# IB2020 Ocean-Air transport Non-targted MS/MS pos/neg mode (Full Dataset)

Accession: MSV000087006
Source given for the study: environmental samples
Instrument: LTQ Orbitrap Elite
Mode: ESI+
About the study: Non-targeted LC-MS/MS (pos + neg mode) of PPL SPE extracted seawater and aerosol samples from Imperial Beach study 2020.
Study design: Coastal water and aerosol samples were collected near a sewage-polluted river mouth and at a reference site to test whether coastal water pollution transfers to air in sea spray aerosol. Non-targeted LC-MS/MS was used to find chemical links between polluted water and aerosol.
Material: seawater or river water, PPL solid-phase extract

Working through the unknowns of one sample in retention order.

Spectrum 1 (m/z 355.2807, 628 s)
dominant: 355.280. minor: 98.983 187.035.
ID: Best ion formula, uncertain: C19H40NaO4+. This ion alone may not settle the call.

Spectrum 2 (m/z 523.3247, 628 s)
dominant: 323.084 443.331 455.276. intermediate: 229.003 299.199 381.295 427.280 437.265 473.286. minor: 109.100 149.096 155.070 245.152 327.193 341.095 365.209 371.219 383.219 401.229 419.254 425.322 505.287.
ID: Best ion formula, uncertain: C29H47O8+. A better scan would help confirm this.

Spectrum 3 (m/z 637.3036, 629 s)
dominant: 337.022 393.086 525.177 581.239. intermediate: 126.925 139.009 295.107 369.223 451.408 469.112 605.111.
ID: [M+H]+ of C33H50O8P2; best candidate, uncertain: CC(C)(C)c1ccc(OP2(=O)OCC3(CO2)COP(=O)(Oc2ccc(C(C)(C)C)cc2C(C)(C)C)OC3)c(C(C)(C)C)c1. A better scan would help confirm this. Estimated probability 0.60.
Candidates for C33H50O8P2 [M+H]+, with the chance of each: CC(C)(C)c1ccc(OP2(=O)OCC3(CO2)COP(=O)(Oc2ccc(C(C)(C)C)cc2C(C)(C)C)OC3)c(C(C)(C)C)c1: 60% | other: 40%

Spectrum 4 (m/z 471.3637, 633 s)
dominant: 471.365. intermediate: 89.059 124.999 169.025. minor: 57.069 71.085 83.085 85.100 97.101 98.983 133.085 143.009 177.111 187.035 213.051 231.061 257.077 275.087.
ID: Best ion formula, uncertain: C25H52NaO6+. This ion alone may not settle the call.

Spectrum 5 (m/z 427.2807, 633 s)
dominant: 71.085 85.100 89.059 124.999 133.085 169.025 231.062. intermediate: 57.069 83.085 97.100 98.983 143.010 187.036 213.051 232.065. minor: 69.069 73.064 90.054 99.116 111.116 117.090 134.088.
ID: Assigned ions: 231.062 C6H16O7P+, 169.025 C4H10O5P+, 133.085 C6H13O3+, 124.999 C2H6O4P+, 89.059 C4H9O2+, 71.085 C5H11+. [M+H]+ of C20H43O7P; a weak lead is 2-[2-(2-tetradecoxyethoxy)ethoxy]ethyl dihydrogen phosphate, CCCCCCCCCCCCCCOCCOCCOCCOP(=O)(O)O or something close to it. Estimated probability 0.64.
Candidates for C20H43O7P [M+H]+, with the chance of each: 2-[2-(2-tetradecoxyethoxy)ethoxy]ethyl dihydrogen phosphate, CCCCCCCCCCCCCCOCCOCCOCCOP(=O)(O)O: 64% | other: 36%

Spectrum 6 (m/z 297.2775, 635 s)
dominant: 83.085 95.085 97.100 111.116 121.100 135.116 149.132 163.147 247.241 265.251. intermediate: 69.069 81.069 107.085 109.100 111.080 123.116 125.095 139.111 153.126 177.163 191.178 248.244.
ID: Ion C19H37O2+, likely [M+H]+ of C19H36O2; structure open. Likely class: Fatty Acyls. Estimated probability 0.83.

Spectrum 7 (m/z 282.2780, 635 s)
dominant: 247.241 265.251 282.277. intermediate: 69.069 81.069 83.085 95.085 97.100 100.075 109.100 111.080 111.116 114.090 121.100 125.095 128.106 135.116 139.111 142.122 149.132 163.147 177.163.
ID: Peaks explained: 265.251 C18H33O+, 247.241 C18H31+, 97.100 C7H13+. Tentatively the lipid FA 18:1 amide (C18H35NO, [M+H]+). Estimated probability 0.51.

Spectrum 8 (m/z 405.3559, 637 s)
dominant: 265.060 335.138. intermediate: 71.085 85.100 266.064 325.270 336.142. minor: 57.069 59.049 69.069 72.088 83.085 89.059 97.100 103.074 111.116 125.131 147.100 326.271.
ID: Best ion formula, uncertain: C23H49O5+. A better scan would help confirm this. Some main peaks are unassigned, so the spectrum may be mixed.

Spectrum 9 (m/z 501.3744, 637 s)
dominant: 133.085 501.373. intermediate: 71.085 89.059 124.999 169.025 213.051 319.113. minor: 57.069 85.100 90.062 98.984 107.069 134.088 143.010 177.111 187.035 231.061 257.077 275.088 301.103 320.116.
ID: [M+Na]+ of C26H54O7; a weak lead is 3,6,9,12,15,18-Hexaoxadotriacontan-1-ol, CCCCCCCCCCCCCCOCCOCCOCCOCCOCCOCCO or something close to it. Likely class: Organooxygen compounds. This ion alone may not settle the call. Estimated probability 0.60.

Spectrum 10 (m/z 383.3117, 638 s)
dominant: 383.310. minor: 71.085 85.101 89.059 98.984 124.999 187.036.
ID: The ion is C21H44NaO4+. This ion alone may not settle the call.

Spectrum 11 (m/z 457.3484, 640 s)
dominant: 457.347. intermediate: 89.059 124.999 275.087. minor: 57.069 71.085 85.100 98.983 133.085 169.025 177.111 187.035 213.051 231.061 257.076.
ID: Peaks explained: 85.100 C6H13+, 71.085 C5H11+, 57.069 C4H9+. Best ion formula, uncertain: C24H50NaO6+.

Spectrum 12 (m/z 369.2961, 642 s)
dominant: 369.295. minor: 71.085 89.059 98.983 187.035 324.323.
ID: The ion is C20H42NaO4+. This ion alone may not settle the call.

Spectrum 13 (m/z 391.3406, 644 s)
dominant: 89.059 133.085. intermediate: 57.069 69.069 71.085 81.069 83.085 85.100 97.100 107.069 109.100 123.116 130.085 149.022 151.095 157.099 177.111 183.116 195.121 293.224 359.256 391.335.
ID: Main product ions: 195.121 C8H19O5+, 71.085 C5H11+. [M+H]+ of C22H46O5; a weak lead is 2-[2-[2-(2-tetradecoxyethoxy)ethoxy]ethoxy]ethanol, CCCCCCCCCCCCCCOCCOCCOCCOCCO or something close to it. Estimated probability 0.61.
Candidates for C22H46O5 [M+H]+, with the chance of each: 2-[2-[2-(2-tetradecoxyethoxy)ethoxy]ethoxy]ethanol, CCCCCCCCCCCCCCOCCOCCOCCOCCO: 61% | other: 39%

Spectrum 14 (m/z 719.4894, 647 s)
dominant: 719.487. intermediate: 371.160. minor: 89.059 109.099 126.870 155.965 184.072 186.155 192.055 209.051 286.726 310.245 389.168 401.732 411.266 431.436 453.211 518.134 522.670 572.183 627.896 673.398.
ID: The ion is C36H72NaO12+. This ion alone may not settle the call.

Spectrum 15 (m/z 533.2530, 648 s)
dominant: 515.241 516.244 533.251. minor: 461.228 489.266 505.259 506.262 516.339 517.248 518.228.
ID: Best ion formula, uncertain: C33H33N4O3+. Estimated probability 0.60.
